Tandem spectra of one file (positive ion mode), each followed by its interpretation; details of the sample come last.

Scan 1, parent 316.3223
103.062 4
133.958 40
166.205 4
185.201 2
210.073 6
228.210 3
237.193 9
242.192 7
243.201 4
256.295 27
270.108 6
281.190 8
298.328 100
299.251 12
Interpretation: Tentative composition C19H42NO2+. Much of the strong signal is not assigned to this ion. RT 8.9 min.

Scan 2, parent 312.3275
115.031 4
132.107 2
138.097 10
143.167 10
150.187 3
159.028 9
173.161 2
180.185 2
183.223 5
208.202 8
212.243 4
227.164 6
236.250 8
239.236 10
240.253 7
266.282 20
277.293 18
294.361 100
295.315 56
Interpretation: Composition C20H42NO+; not identified further. This scan alone may not settle the call. Much of the strong signal is not assigned to this ion. RT 9.0 min.

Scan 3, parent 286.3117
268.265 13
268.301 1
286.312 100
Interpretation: Tentative composition C18H40NO+. This scan alone may not settle the call. RT 9.0 min.

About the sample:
Source: Homo sapiens
Acquired on: LTQ Orbitrap Velos
Preparation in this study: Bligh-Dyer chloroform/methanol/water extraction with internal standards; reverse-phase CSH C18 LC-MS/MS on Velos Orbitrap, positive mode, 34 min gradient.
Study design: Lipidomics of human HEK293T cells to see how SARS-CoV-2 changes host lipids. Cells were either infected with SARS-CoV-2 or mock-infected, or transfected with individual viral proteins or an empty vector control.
Treatment: viral protein S plasmid
Material: cells
Strain: HEK293T
Time: 48 h
Study: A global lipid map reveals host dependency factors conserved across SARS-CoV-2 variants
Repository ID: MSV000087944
